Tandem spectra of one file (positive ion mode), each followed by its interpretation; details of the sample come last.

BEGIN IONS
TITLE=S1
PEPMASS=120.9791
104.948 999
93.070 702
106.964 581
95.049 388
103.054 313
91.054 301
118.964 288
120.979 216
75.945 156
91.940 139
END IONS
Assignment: Reads as nickel adduct ion (NiC2H7O2+). Estimated probability 0.88. tR 19.5 min.

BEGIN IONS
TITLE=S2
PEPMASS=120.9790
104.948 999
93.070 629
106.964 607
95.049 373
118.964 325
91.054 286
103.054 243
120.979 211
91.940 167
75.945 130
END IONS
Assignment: Reads as nickel adduct ion (NiC2H7O2+). Estimated probability 0.88. tR 19.7 min.

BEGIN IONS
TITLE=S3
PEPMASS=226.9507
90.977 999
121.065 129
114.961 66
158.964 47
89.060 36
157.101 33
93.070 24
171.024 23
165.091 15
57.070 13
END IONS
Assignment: Reads as salt cluster ion (C3H3O6Na4+). Estimated probability 0.97. tR 19.7 min.

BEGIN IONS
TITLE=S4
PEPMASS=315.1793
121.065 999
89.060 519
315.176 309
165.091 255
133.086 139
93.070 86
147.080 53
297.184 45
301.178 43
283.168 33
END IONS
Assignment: Tentatively 2-[2-[2-[2-(2-phenoxyethoxy)ethoxy]ethoxy]ethoxy]ethanol, OCCOCCOCCOCCOCCOc1ccccc1 or a related isomer (C16H26O6, [M+H]+). Class: Phenol ethers. Estimated probability 0.53. tR 19.6 min.
Ranked candidates for C16H26O6 [M+H]+: 2-[2-[2-[2-(2-phenoxyethoxy)ethoxy]ethoxy]ethoxy]ethanol, OCCOCCOCCOCCOCCOc1ccccc1 (41%); none of these (59%)
Fragment ions: 89.060 C4H9O2+; 93.070 C7H9+; 121.065 C8H9O+; 133.086 C6H13O3+; 147.080 C10H11O+; 165.091 C10H13O2+

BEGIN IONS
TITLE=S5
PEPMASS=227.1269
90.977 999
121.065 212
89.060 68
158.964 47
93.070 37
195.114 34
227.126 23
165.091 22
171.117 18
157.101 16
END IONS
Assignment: Ion formula C12H19O4+; adduct and structure open. Much of the strong signal is not assigned to this ion. tR 19.4 min.

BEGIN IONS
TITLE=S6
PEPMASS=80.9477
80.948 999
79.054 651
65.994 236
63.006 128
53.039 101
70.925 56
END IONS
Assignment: Unknown. tR 19.8 min.

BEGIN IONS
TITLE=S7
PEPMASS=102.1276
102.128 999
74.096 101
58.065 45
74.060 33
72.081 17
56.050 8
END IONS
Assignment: Likely Triethylamine, CCN(CC)CC (C6H15N, [M+H]+). Class: Organonitrogen compounds. Estimated probability 0.76. tR 19.7 min.
Ranked candidates for C6H15N [M+H]+: Triethylamine, CCN(CC)CC (76%); none of these (24%)
Fragment ions: 58.065 C3H8N+ loss of C3H8; 72.081 C4H10N+ loss of C2H6; 74.096 C4H12N+ loss of C2H4; 102.128 precursor

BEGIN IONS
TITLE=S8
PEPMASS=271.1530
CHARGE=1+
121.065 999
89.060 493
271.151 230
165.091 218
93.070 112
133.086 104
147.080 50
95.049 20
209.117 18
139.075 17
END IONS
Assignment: Likely 2-[2-[2-(2-phenoxyethoxy)ethoxy]ethoxy]ethanol, OCCOCCOCCOCCOc1ccccc1 (C14H22O5, [M+H]+). Class: Phenol ethers. Estimated probability 0.77. tR 19.7 min.
Ranked candidates for C14H22O5 [M+H]+: 2-[2-[2-(2-phenoxyethoxy)ethoxy]ethoxy]ethanol, OCCOCCOCCOCCOc1ccccc1 (77%); none of these (23%)
Fragment ions: 89.060 C4H9O2+; 93.070 C7H9+; 121.065 C8H9O+; 133.086 C6H13O3+; 147.080 C10H11O+; 165.091 C10H13O2+; 271.151 precursor

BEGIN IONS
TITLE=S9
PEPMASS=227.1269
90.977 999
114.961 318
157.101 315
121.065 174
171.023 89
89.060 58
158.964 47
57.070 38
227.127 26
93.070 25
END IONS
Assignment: Best ion formula, uncertain: C12H19O4+. A better scan would help confirm this. tR 19.6 min.

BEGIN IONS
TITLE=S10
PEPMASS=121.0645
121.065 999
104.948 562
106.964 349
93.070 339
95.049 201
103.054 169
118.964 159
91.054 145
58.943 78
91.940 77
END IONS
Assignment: Best ion formula, uncertain: C8H9O+. tR 19.6 min.

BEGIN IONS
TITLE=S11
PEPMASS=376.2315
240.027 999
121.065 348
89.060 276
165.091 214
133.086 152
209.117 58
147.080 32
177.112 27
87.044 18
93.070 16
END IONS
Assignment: Ion formula C18H34NO7+; adduct and structure open. Much of the strong signal is not assigned to this ion. tR 19.7 min.

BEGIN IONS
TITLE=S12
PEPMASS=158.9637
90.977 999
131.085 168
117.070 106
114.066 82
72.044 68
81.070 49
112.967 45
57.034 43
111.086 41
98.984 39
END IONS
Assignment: Reads as inorganic or metal-containing ion. Estimated probability 0.80. tR 19.5 min.

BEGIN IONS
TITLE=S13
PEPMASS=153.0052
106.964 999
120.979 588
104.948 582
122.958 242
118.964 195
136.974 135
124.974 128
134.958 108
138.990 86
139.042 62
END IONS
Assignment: Reads as inorganic or metal-containing ion. Estimated probability 0.80. tR 19.4 min.

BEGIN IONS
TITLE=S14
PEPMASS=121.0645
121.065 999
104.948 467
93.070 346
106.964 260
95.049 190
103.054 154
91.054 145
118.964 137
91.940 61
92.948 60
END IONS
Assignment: Ion formula C8H9O+; adduct and structure open. Possibly formed in the source. tR 19.5 min.

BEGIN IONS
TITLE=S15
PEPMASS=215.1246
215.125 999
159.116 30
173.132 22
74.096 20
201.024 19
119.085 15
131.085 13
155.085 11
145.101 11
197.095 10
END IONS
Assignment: Unknown. tR 19.6 min.

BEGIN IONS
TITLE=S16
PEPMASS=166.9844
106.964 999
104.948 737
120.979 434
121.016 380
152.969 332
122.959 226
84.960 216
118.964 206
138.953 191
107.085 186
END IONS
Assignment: Reads as inorganic or metal-containing ion. Estimated probability 0.80. tR 19.5 min.

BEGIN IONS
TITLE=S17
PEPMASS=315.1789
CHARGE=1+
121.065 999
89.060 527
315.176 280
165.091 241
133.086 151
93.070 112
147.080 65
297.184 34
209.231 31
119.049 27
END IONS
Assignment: Tentatively 2-[2-[2-[2-(2-phenoxyethoxy)ethoxy]ethoxy]ethoxy]ethanol, OCCOCCOCCOCCOCCOc1ccccc1 or a related isomer (C16H26O6, [M+H]+). Class: Phenol ethers. Estimated probability 0.53. tR 19.8 min.
Ranked candidates for C16H26O6 [M+H]+: 2-[2-[2-[2-(2-phenoxyethoxy)ethoxy]ethoxy]ethoxy]ethanol, OCCOCCOCCOCCOCCOc1ccccc1 (42%); none of these (58%)
Fragment ions: 89.060 C4H9O2+; 93.070 C7H9+; 121.065 C8H9O+; 133.086 C6H13O3+; 147.080 C10H11O+; 165.091 C10H13O2+; 315.176 precursor

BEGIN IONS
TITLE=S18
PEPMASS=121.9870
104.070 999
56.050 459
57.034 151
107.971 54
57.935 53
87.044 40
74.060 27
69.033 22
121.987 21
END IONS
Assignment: Reads as inorganic or metal-containing ion. A better scan would help confirm this. Estimated probability 0.78. tR 19.6 min.

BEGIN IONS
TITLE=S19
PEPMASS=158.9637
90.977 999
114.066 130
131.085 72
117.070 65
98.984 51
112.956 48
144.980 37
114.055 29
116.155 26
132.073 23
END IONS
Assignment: Reads as inorganic or metal-containing ion. Estimated probability 0.80. tR 19.7 min.

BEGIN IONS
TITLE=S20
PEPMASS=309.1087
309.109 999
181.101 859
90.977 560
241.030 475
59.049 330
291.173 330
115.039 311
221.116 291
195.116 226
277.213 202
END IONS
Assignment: Best ion formula, uncertain: C14H22KO5+. This ion alone may not settle the call. tR 19.5 min.

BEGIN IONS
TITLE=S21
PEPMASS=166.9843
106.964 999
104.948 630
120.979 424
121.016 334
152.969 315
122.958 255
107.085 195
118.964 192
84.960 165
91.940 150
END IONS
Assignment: Reads as inorganic or metal-containing ion. Estimated probability 0.80. tR 19.7 min.

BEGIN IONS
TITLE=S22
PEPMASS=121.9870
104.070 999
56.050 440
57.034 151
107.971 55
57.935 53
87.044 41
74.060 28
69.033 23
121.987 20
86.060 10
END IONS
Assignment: Reads as inorganic or metal-containing ion. A better scan would help confirm this. Estimated probability 0.78. tR 19.8 min.

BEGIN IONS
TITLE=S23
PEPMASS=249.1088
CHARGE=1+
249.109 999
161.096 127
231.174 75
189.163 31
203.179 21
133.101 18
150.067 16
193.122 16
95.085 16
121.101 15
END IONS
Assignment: Tentatively 2-[2-(2-phenoxyethoxy)ethoxy]ethanol, OCCOCCOCCOc1ccccc1 (C12H18O4, [M+Na]+). This ion alone may not settle the call. Estimated probability 0.59. tR 19.5 min.
Fragment ions: 95.085 C7H11+; 121.101 C9H13+; 133.101 C10H13+; 150.067 C9H10O2+•; 161.096 C11H13O+ loss of CH5NaO3; 249.109 precursor

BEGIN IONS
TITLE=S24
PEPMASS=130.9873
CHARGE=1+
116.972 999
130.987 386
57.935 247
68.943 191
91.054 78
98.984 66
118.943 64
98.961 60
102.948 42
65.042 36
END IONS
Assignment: Reads as inorganic or metal-containing ion. Estimated probability 0.80. tR 19.7 min.

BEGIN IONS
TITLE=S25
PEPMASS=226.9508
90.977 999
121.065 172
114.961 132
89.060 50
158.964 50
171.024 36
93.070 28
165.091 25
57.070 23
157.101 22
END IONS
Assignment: Reads as salt cluster ion (C3H3O6Na4+). Estimated probability 0.97. tR 19.5 min.

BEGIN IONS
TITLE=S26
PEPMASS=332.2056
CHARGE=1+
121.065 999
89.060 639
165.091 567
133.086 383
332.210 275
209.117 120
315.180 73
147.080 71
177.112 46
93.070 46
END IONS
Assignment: Likely 2-[2-[2-[2-(2-phenoxyethoxy)ethoxy]ethoxy]ethoxy]ethanol, OCCOCCOCCOCCOCCOc1ccccc1 (C16H26O6, [M+NH4]+). Class: Phenol ethers. Estimated probability 0.76. tR 19.6 min.
Ranked candidates for C16H26O6 [M+NH4]+: 2-[2-[2-[2-(2-phenoxyethoxy)ethoxy]ethoxy]ethoxy]ethanol, OCCOCCOCCOCCOCCOc1ccccc1 (76%); none of these (24%)
Fragment ions: 89.060 C4H9O2+; 93.070 C7H9+; 121.065 C8H9O+; 133.086 C6H13O3+; 147.080 C10H11O+; 165.091 C10H13O2+; 177.112 C8H17O4+; 315.180 C16H27O6+ loss of NH3; 332.210 precursor

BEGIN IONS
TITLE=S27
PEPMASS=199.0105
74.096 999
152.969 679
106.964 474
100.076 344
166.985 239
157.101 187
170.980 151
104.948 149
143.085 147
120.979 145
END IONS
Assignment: Reads as nickel adduct ion (NiC4H13O5+). Estimated probability 0.73. tR 19.5 min.

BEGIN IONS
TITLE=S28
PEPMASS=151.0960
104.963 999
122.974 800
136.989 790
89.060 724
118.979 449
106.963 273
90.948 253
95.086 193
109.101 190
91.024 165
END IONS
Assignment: Likely formula C6H14O4 ([M+H]+, ion C6H15O4+). Much of the strong signal is not assigned to this ion. tR 19.5 min.

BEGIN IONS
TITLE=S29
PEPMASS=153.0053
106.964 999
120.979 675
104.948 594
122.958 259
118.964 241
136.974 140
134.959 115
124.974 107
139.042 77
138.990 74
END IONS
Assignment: Reads as inorganic or metal-containing ion. Estimated probability 0.80. tR 19.6 min.

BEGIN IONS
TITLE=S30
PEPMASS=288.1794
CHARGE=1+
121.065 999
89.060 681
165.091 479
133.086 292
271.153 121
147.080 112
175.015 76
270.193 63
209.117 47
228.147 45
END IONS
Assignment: Likely 2-[2-[2-(2-phenoxyethoxy)ethoxy]ethoxy]ethanol, OCCOCCOCCOCCOc1ccccc1 (C14H22O5, [M+NH4]+). Class: Phenol ethers. Estimated probability 0.74. tR 19.5 min.
Ranked candidates for C14H22O5 [M+NH4]+: 2-[2-[2-(2-phenoxyethoxy)ethoxy]ethoxy]ethanol, OCCOCCOCCOCCOc1ccccc1 (74%); none of these (26%)
Fragment ions: 89.060 C4H9O2+; 121.065 C8H9O+; 133.086 C6H13O3+; 147.080 C10H11O+; 209.117 C12H17O3+ loss of C2H9NO2; 271.153 C14H23O5+ loss of NH3

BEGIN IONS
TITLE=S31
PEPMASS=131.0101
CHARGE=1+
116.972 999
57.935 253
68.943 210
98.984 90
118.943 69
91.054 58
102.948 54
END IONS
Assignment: Reads as inorganic or metal-containing ion. Estimated probability 0.80. tR 19.6 min.

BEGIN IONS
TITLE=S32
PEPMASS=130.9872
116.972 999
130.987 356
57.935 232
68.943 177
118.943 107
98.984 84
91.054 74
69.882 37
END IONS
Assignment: Reads as inorganic or metal-containing ion. Estimated probability 0.80. tR 19.5 min.

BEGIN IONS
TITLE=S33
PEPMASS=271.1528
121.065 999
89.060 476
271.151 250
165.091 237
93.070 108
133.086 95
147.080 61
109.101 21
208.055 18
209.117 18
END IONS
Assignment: Likely 2-[2-[2-(2-phenoxyethoxy)ethoxy]ethoxy]ethanol, OCCOCCOCCOCCOc1ccccc1 (C14H22O5, [M+H]+). Class: Phenol ethers. Estimated probability 0.77. tR 19.5 min.
Ranked candidates for C14H22O5 [M+H]+: 2-[2-[2-(2-phenoxyethoxy)ethoxy]ethoxy]ethanol, OCCOCCOCCOCCOc1ccccc1 (77%); none of these (23%)
Fragment ions: 89.060 C4H9O2+; 93.070 C7H9+; 121.065 C8H9O+; 133.086 C6H13O3+; 147.080 C10H11O+; 165.091 C10H13O2+; 271.151 precursor

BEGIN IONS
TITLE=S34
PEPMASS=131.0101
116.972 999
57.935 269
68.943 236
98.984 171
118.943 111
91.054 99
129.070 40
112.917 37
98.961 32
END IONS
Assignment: Reads as inorganic or metal-containing ion. Estimated probability 0.80. tR 19.4 min.

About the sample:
MS platform: Q Exactive HF
Preparation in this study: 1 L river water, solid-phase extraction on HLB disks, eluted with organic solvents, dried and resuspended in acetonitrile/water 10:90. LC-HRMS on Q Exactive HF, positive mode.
Run details: setting: river, Luxembourg monitoring; method: LC-HRMS Q Exactive HF, positive mode; extract: solid-phase extraction (HLB disk), acetonitrile/water 10:90; material: river surface water
Study: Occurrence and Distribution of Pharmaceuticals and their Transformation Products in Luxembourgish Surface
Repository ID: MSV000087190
